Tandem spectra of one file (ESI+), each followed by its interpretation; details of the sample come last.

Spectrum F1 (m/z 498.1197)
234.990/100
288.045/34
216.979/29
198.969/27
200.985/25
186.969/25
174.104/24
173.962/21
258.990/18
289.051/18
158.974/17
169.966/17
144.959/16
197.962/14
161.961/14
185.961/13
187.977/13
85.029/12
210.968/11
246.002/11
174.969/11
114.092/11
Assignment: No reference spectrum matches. No confident formula. By mass alone: 114.092 C6H12NO+, 85.029 C4H5O2+. It comes off at 163 s.

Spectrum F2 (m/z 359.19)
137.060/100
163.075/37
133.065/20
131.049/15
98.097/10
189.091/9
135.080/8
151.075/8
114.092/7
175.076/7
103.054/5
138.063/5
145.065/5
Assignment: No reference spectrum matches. No confident formula. By mass alone: 114.092 C6H12NO+, 98.097 C6H12N+. It comes off at 158 s.

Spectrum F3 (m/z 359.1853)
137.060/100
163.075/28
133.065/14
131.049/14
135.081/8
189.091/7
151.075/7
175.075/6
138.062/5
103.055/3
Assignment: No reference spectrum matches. No confident formula. By mass alone: 135.081 C9H11O+. It comes off at 148 s.

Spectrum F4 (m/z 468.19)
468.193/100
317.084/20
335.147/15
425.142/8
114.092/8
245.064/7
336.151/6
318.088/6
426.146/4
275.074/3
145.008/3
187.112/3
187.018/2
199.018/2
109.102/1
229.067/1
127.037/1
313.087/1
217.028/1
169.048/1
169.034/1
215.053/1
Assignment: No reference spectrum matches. No confident formula. By mass alone: 114.092 C6H12NO+, 109.102 C8H13+. It comes off at 163 s.

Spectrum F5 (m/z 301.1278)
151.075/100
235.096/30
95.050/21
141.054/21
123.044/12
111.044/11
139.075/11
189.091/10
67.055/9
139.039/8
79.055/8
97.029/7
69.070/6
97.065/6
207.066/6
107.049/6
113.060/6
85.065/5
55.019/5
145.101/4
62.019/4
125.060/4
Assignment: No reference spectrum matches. No confident formula. By mass alone: 139.039 C7H7O3+, 123.044 C7H7O2+, 113.060 C6H9O2+, 111.044 C6H7O2+, 107.049 C7H7O+, 97.065 C6H9O+, 97.029 C5H5O2+, 95.050 C6H7O+, 85.065 C5H9O+, 79.055 C6H7+, 69.070 C5H9+, 67.055 C5H7+, 55.019 C3H3O+. It comes off at 145 s.

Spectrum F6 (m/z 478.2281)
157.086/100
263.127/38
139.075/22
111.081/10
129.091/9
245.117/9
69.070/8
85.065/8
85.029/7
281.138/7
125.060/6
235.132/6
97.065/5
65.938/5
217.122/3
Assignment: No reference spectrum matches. No confident formula. By mass alone: 157.086 C8H13O3+, 129.091 C7H13O2+, 125.060 C7H9O2+, 111.081 C7H11O+, 97.065 C6H9O+, 85.065 C5H9O+, 85.029 C4H5O2+, 69.070 C5H9+. It comes off at 146 s.

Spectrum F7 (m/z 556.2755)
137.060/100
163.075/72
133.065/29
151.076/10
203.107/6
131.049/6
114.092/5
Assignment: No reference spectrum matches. No confident formula. By mass alone: 151.076 C9H11O2+. It comes off at 148 s.

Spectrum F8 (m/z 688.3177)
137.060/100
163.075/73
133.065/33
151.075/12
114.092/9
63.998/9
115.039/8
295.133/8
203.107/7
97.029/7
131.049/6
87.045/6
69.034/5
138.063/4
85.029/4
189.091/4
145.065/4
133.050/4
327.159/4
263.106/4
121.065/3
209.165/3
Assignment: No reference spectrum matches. No confident formula. By mass alone: 115.039 C5H7O3+, 114.092 C6H12NO+, 97.029 C5H5O2+, 87.045 C4H7O2+, 69.034 C4H5O+. It comes off at 150 s.

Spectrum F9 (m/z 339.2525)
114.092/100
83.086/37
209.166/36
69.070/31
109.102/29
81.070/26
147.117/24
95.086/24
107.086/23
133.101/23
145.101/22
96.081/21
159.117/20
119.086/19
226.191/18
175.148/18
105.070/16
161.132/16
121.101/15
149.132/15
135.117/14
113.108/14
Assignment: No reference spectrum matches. No confident formula. By mass alone: 119.086 C9H11+, 114.092 C6H12NO+, 113.108 C6H13N2+, 109.102 C8H13+, 107.086 C8H11+, 105.070 C8H9+, 96.081 C6H10N+, 95.086 C7H11+, 83.086 C6H11+, 81.070 C6H9+, 69.070 C5H9+. It comes off at 146 s.

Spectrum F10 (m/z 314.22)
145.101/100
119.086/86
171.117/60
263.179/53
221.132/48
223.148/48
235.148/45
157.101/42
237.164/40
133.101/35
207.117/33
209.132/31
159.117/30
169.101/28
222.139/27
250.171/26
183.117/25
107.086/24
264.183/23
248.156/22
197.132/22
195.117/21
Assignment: Tentative composition C21H29O2+. The selected precursor is its M+1 isotope peak. Estimated probability 0.88. It comes off at 152 s.

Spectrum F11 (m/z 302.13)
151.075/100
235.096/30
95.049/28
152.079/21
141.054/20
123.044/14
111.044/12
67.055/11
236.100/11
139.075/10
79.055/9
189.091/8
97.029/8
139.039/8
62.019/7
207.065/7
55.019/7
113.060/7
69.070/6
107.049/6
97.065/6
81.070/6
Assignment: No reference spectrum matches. No confident formula. By mass alone: 107.049 C7H7O+, 97.065 C6H9O+, 97.029 C5H5O2+, 95.049 C6H7O+, 81.070 C6H9+, 79.055 C6H7+, 69.070 C5H9+, 67.055 C5H7+, 55.019 C3H3O+. It comes off at 142 s.

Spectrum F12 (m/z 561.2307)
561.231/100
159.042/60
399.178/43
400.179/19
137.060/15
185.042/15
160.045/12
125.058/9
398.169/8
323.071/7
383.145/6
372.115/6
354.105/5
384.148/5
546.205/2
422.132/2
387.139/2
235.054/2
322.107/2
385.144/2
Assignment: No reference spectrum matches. No confident formula. It comes off at 148 s.

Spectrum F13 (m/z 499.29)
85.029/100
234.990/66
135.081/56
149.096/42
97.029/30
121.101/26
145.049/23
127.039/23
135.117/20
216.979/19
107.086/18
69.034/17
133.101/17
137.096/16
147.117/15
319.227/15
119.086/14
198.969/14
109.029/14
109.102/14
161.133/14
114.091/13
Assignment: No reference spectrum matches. No confident formula. By mass alone: 149.096 C10H13O+, 137.096 C9H13O+, 135.081 C9H11O+, 127.039 C6H7O3+, 119.086 C9H11+, 114.091 C6H12NO+, 109.102 C8H13+, 109.029 C6H5O2+, 107.086 C8H11+, 97.029 C5H5O2+, 85.029 C4H5O2+, 69.034 C4H5O+. It comes off at 161 s.

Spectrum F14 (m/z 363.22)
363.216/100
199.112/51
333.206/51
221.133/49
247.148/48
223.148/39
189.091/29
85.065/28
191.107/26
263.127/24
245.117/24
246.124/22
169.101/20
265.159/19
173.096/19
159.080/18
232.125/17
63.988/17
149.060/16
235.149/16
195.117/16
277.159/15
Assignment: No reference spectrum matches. No confident formula. By mass alone: 169.101 C13H13+, 85.065 C5H9O+. It comes off at 146 s.

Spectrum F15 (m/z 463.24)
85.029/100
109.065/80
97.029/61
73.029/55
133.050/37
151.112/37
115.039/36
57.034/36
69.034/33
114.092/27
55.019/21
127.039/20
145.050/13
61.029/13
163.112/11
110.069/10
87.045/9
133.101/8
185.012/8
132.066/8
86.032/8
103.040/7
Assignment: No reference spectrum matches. No confident formula. By mass alone: 163.112 C11H15O+, 151.112 C10H15O+, 145.050 C6H9O4+, 133.050 C5H9O4+, 132.066 C5H10NO3+, 127.039 C6H7O3+, 115.039 C5H7O3+, 114.092 C6H12NO+, 109.065 C7H9O+, 103.040 C4H7O3+, 97.029 C5H5O2+, 87.045 C4H7O2+, 85.029 C4H5O2+, 73.029 C3H5O2+, 69.034 C4H5O+. It comes off at 163 s.

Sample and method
Organism or sample type: Euphorbiaceae
Mass spectrometer: Q-Exactive Plus
Preparation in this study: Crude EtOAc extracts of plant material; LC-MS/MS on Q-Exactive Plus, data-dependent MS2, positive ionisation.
Method: Q-Exactive Plus, ddMS2, positive mode
Material: plant crude extract
Extract: ethyl acetate
Setting: New Caledonia
Title: New Caledonian Euphorbiaceae part2
